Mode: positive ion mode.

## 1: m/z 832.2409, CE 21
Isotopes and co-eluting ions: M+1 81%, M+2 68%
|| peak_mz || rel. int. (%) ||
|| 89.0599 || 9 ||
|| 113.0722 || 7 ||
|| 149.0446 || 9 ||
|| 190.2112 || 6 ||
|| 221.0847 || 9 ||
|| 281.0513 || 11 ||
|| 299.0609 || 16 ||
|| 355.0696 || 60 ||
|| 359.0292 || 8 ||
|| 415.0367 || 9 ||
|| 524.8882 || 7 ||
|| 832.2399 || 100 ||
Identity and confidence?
No confident match or formula. It comes off at 26.5 min.

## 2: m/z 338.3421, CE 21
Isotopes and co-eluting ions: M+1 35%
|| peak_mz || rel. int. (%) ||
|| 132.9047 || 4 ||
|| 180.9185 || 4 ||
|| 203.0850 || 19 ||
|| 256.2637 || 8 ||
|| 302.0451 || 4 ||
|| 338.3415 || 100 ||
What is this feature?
The ion is C22H44NO+. This scan alone may not settle the call. It comes off at 26.5 min.

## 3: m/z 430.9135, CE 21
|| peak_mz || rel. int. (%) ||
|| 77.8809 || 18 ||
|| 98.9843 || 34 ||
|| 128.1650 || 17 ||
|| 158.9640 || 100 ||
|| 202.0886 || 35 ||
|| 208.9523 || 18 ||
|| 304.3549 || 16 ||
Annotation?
Reads as inorganic or metal-containing ion. This scan alone may not settle the call. The spectrum may be mixed. It comes off at 26.5 min.

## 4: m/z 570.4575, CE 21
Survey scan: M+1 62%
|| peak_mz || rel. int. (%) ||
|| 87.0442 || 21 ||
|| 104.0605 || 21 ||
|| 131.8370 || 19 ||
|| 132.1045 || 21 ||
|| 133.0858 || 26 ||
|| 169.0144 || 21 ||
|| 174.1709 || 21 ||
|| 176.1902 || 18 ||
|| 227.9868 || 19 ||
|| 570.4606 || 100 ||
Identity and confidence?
The ion is C29H64NO9+. This scan alone may not settle the call. It comes off at 26.5 min.

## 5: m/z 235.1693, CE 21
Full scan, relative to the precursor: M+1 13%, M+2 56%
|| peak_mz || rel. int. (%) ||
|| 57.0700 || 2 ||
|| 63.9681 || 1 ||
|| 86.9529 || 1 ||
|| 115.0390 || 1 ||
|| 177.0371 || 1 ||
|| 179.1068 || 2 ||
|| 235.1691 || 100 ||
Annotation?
Precursor loses C4H8 to 179.1068. Tentatively 3,5-Ditert-butyl-4-hydroxybenzaldehyde, CC(C)(C)c1cc(C=O)cc(C(C)(C)C)c1O or a related isomer (C15H22O2, [M+H]+). It comes off at 26.5 min.

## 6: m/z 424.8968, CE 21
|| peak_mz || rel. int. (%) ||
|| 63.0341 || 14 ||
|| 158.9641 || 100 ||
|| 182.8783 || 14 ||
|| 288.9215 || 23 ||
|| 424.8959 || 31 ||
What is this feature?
Reads as inorganic or metal-containing ion. The spectrum may be mixed. It comes off at 26.5 min.

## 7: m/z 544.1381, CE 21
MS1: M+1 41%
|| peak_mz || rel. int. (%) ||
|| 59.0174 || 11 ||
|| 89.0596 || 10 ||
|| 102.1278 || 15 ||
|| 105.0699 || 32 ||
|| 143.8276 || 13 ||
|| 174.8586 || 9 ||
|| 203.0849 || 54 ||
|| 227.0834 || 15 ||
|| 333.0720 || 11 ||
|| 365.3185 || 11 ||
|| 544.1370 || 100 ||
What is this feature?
No annotation. It comes off at 26.5 min.

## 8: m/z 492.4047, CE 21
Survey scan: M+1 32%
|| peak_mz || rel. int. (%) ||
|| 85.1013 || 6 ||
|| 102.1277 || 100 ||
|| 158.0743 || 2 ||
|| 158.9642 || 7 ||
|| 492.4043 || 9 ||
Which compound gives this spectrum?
Tentatively CCCCCCNC(=O)CCC(C)C1CCC2C3C(O)CC4CC(O)CCC4(C)C3CC(O)C12C or a related isomer (C30H53NO4, [M+H]+). It comes off at 26.5 min.
Ranked candidates for C30H53NO4 [M+H]+: CCCCCCNC(=O)CCC(C)C1CCC2C3C(O)CC4CC(O)CCC4(C)C3CC(O)C12C 0.24; CCCCCCNC(=O)CCC(C)C1CCC2C3C(O)C(O)C4CC(O)CCC4(C)C3CCC12C (in silico) 0.04; not listed 0.72

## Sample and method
Organism or sample type: Homo sapiens; human cytomegalovirus
Acquired on: Thermo Orbitrap Exploris 240
Sample: time: 72 hours post infection; material: cultured primary fibroblast cells; treatment: HCMV infection with phosphonoacetic acid; method: positive mode, reversed phase C18; dose: 100 ug/mL; strain: primary human foreskin fibroblasts (HFF)
Project: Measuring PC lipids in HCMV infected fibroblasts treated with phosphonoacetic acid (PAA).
